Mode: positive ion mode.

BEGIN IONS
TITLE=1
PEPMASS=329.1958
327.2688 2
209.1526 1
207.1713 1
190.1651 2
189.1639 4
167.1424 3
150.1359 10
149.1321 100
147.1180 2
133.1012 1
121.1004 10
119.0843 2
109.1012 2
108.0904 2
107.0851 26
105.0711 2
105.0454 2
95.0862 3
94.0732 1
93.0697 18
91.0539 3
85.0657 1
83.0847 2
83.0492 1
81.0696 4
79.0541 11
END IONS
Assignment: C17H29O6+; most likely C17H28O6 as [M+H]+. No structure assigned. RT 212 s.
Annotated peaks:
m/z 79.0541 C6H7+
m/z 81.0696 C6H9+
m/z 93.0697 C7H9+
m/z 107.0851 C8H11+
m/z 121.1004 C9H13+
m/z 149.1321 C11H17+

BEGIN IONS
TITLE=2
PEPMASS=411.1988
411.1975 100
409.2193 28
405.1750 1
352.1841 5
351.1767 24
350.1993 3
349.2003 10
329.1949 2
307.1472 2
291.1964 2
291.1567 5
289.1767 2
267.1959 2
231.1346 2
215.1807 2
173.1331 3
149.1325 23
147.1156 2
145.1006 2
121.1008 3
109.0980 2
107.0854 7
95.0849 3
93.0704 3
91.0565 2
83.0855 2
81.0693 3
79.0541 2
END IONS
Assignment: C19H32NaO8+; most likely C19H32O8 as [M+Na]+. No structure assigned. Likely class: Carboxylic acids and derivatives. RT 211 s.
Annotated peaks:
m/z 79.0541 C6H7+
m/z 81.0693 C6H9+
m/z 83.0855 C6H11+
m/z 93.0704 C7H9+
m/z 95.0849 C7H11+
m/z 107.0854 C8H11+
m/z 121.1008 C9H13+
m/z 145.1006 C11H13+
m/z 147.1156 C11H15+
m/z 149.1325 C11H17+
m/z 231.1346 C13H20NaO2+
m/z 267.1959 C16H27O3+
m/z 289.1767 C16H26NaO3+
m/z 291.1964 C18H27O3+
m/z 329.1949 C17H29O6+
m/z 351.1767 C17H28NaO6+
m/z 411.1975 C19H32NaO8+ (precursor)

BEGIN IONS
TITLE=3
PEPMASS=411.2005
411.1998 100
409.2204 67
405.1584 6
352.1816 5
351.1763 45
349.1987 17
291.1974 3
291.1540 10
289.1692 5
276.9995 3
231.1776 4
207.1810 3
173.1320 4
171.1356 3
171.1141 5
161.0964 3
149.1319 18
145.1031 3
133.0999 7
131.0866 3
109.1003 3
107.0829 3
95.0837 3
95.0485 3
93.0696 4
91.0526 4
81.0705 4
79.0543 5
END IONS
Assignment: C19H32NaO8+; most likely C19H32O8 as [M+Na]+. No structure assigned. RT 210 s.
Annotated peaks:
m/z 79.0543 C6H7+
m/z 81.0705 C6H9+
m/z 93.0696 C7H9+
m/z 95.0485 C6H7O+
m/z 109.1003 C8H13+
m/z 133.0999 C10H13+
m/z 149.1319 C11H17+
m/z 161.0964 C11H13O+
m/z 173.1320 C13H17+
m/z 291.1540 C15H24NaO4+
m/z 349.1987 C18H30NaO5+
m/z 351.1763 C17H28NaO6+
m/z 411.1998 C19H32NaO8+ (precursor)

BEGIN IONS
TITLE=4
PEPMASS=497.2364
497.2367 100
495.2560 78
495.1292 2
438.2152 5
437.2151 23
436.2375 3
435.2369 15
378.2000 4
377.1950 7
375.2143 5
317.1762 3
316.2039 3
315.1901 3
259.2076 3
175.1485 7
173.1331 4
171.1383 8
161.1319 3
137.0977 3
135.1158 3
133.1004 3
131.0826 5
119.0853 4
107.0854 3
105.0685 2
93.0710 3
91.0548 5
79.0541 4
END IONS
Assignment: Ion formula probably C23H38NaO10+. RT 216 s.

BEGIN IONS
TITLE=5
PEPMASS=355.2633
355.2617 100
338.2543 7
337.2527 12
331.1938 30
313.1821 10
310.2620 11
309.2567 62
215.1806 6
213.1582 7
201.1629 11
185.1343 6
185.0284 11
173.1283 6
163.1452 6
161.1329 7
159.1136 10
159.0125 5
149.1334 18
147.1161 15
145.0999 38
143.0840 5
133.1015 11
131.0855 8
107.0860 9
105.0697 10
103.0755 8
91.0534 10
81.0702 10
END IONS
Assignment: [M+H-2H2O]+ of C24H38O4; best candidate, uncertain: 12-Ketolithocholic acid, CC(CCC(=O)O)C1CCC2C3CCC4CC(O)CCC4(C)C3CC(=O)C12C. Likely class: Steroids and steroid derivatives. RT 215 s.
Chance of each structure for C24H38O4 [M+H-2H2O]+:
12-Ketolithocholic acid, CC(CCC(=O)O)C1CCC2C3CCC4CC(O)CCC4(C)C3CC(=O)C12C (67%)
none of these (33%)
Annotated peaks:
m/z 81.0702 C6H9+
m/z 91.0534 C7H7+
m/z 103.0755 C5H11O2+
m/z 105.0697 C8H9+
m/z 107.0860 C8H11+
m/z 131.0855 C10H11+
m/z 133.1015 C10H13+
m/z 145.0999 C11H13+
m/z 147.1161 C11H15+
m/z 161.1329 C12H17+
m/z 201.1629 C15H21+
m/z 309.2567 C23H33+
m/z 337.2527 C24H33O+
m/z 355.2617 C24H35O2+ (precursor)

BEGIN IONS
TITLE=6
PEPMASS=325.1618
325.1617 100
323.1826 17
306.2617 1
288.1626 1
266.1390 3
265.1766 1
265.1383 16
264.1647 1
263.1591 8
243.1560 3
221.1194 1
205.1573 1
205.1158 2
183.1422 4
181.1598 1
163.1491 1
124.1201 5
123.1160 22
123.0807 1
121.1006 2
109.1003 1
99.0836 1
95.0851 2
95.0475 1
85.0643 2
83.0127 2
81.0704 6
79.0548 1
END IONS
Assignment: Ion formula probably C15H26NaO6+. This scan alone may not settle the call. RT 206 s.

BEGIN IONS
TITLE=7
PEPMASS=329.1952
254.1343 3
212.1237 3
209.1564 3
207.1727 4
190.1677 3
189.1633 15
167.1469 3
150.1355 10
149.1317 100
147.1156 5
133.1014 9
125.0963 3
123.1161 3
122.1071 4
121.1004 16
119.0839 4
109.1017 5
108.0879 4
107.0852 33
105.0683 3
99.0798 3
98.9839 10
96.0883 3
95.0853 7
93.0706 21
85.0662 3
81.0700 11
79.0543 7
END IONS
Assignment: C17H29O6+; most likely C17H28O6 as [M+H]+. No structure assigned. RT 210 s.
Annotated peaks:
m/z 79.0543 C6H7+
m/z 81.0700 C6H9+
m/z 93.0706 C7H9+
m/z 95.0853 C7H11+
m/z 107.0852 C8H11+
m/z 109.1017 C8H13+
m/z 121.1004 C9H13+
m/z 133.1014 C10H13+
m/z 147.1156 C11H15+
m/z 149.1317 C11H17+
m/z 189.1633 C14H21+
m/z 207.1727 C14H23O+

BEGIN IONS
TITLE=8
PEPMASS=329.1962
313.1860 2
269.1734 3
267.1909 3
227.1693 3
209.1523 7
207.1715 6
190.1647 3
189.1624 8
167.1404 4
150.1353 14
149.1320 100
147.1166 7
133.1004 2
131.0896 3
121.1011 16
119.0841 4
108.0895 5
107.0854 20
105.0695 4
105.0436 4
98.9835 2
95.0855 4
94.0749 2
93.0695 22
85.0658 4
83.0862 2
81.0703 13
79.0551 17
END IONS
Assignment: C17H29O6+; most likely C17H28O6 as [M+H]+. No structure assigned. RT 208 s.
Annotated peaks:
m/z 81.0703 C6H9+
m/z 93.0695 C7H9+
m/z 95.0855 C7H11+
m/z 107.0854 C8H11+
m/z 121.1011 C9H13+
m/z 147.1166 C11H15+
m/z 149.1320 C11H17+
m/z 189.1624 C14H21+
m/z 209.1523 C13H21O2+

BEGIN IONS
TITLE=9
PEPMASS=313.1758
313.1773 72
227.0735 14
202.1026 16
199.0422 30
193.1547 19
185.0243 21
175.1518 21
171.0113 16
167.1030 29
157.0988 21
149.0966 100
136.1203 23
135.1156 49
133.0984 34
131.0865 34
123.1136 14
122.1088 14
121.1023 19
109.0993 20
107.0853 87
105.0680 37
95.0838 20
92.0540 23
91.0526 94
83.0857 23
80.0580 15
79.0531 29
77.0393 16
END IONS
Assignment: Ion formula probably C18H26NaO3+. Another ion of the same compound would help confirm this. RT 211 s.
Annotated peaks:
m/z 77.0393 C6H5+
m/z 79.0531 C6H7+
m/z 83.0857 C6H11+
m/z 107.0853 C8H11+
m/z 135.1156 C10H15+
m/z 149.0966 C10H13O+
m/z 167.1030 C8H16NaO2+
m/z 193.1547 C11H22NaO+
m/z 313.1773 C18H26NaO3+ (precursor)

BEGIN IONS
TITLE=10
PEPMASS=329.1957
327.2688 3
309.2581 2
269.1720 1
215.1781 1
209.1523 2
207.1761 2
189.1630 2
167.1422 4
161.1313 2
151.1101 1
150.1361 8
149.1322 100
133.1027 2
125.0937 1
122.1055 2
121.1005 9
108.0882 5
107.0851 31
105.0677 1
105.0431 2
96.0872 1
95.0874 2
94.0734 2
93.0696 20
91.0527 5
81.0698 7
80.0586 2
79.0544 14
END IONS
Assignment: C17H29O6+; most likely C17H28O6 as [M+H]+. No structure assigned. Likely class: Carboxylic acids and derivatives. RT 214 s.
Annotated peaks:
m/z 79.0544 C6H7+
m/z 81.0698 C6H9+
m/z 93.0696 C7H9+
m/z 107.0851 C8H11+
m/z 121.1005 C9H13+
m/z 149.1322 C11H17+

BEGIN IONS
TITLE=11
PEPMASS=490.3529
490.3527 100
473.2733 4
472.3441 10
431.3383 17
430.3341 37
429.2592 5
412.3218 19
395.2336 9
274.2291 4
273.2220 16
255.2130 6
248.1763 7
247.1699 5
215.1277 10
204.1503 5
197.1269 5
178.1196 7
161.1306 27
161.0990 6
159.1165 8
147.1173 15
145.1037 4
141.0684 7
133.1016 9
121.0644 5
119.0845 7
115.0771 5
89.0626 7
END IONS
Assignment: Ion formula probably C29H48NO5+. RT 198 s.

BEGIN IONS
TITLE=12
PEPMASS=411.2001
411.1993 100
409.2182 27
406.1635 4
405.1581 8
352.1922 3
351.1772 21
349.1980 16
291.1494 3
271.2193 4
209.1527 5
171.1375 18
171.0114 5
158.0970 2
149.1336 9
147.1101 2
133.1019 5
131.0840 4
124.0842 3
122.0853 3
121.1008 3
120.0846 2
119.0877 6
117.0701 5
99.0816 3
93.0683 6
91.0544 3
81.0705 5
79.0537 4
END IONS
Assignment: Ion formula probably C19H32NaO8+. This scan alone may not settle the call. RT 208 s.

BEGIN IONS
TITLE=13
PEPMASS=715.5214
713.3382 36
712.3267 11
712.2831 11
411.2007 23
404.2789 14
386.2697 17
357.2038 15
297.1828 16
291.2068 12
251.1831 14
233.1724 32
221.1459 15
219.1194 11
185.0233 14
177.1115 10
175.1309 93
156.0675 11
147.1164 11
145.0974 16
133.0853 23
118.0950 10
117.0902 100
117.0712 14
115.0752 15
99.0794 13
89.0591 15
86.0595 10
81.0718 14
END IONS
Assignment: Ion formula probably C36H75O13+. RT 211 s.

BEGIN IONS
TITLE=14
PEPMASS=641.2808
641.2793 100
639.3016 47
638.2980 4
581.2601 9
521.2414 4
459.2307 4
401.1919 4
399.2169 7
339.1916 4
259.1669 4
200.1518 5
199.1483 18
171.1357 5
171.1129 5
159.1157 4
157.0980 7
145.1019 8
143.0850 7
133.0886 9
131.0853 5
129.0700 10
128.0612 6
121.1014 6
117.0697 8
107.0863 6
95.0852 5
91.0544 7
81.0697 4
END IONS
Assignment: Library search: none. Formula: undetermined. Precursor loses C2H4O2 to 581.2601. Small ions: 159.1157 C12H15+, 143.0850 C11H11+, 131.0853 C10H11+, 129.0700 C10H9+, 121.1014 C9H13+, 117.0697 C9H9+, 95.0852 C7H11+, 91.0544 C7H7+, 81.0697 C6H9+. RT 208 s.

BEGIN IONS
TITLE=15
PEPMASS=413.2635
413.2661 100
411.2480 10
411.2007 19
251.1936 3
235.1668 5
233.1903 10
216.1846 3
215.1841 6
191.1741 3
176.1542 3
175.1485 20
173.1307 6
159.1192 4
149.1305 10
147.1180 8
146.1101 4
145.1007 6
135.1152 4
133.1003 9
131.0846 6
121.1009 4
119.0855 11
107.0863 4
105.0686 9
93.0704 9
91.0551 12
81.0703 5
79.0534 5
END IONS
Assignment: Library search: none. Formula: undetermined. Small ions: 145.1007 C11H13+, 133.1003 C10H13+, 131.0846 C10H11+, 121.1009 C9H13+, 119.0855 C9H11+, 93.0704 C7H9+, 81.0703 C6H9+, 79.0534 C6H7+. RT 215 s.

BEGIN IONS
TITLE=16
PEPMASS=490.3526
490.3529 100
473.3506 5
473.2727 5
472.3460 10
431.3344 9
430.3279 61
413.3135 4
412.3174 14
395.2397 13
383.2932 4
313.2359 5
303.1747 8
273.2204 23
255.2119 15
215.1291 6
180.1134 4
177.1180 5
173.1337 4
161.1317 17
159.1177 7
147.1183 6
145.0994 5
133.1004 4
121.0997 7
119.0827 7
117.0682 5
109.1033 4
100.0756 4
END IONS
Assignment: Ion formula probably C29H48NO5+. This scan alone may not settle the call. RT 197 s.
Annotated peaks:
m/z 100.0756 C5H10NO+
m/z 133.1004 C10H13+
m/z 161.1317 C12H17+
m/z 273.2204 C19H29O+
m/z 313.2359 C18H33O4+
m/z 383.2932 C26H39O2+
m/z 430.3279 C27H44NO3+
m/z 490.3529 C29H48NO5+ (precursor)

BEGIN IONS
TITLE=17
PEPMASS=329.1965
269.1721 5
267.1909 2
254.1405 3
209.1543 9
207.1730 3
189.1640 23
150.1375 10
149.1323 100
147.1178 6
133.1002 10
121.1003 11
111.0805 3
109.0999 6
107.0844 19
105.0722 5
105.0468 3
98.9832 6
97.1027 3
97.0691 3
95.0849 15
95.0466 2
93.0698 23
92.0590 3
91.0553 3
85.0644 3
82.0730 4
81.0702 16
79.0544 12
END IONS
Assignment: C17H29O6+; most likely C17H28O6 as [M+H]+. No structure assigned. RT 209 s.
Annotated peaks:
m/z 79.0544 C6H7+
m/z 81.0702 C6H9+
m/z 93.0698 C7H9+
m/z 95.0849 C7H11+
m/z 107.0844 C8H11+
m/z 109.0999 C8H13+
m/z 121.1003 C9H13+
m/z 133.1002 C10H13+
m/z 149.1323 C11H17+
m/z 189.1640 C14H21+
m/z 209.1543 C13H21O2+

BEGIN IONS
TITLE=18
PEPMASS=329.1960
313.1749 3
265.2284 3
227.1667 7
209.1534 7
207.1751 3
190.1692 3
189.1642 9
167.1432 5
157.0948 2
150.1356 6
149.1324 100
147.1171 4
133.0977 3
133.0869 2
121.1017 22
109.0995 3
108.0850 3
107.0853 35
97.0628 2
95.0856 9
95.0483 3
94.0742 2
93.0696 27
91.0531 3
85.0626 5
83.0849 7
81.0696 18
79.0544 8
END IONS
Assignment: C17H29O6+; most likely C17H28O6 as [M+H]+. No structure assigned. Likely class: Carboxylic acids and derivatives. RT 207 s.
Annotated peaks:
m/z 79.0544 C6H7+
m/z 81.0696 C6H9+
m/z 83.0849 C6H11+
m/z 93.0696 C7H9+
m/z 95.0856 C7H11+
m/z 107.0853 C8H11+
m/z 121.1017 C9H13+
m/z 149.1324 C11H17+
m/z 167.1432 C11H19O+
m/z 189.1642 C14H21+
m/z 209.1534 C13H21O2+

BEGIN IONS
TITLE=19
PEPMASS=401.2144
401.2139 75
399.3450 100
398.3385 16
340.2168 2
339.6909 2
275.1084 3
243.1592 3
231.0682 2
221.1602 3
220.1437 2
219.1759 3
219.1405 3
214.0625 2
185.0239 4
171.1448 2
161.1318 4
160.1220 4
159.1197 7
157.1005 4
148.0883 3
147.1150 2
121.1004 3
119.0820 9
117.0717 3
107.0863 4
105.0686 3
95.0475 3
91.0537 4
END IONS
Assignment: Ion formula C18H34NaO8+; adduct and structure open. This scan alone may not settle the call. Much of the strong signal is not assigned to this ion. RT 204 s.

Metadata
Organism or sample type: Homo sapiens
Acquired on: maXis
Material: feces (swab extract)
Extract: 90% ethanol
Project: AMG 500 09202016
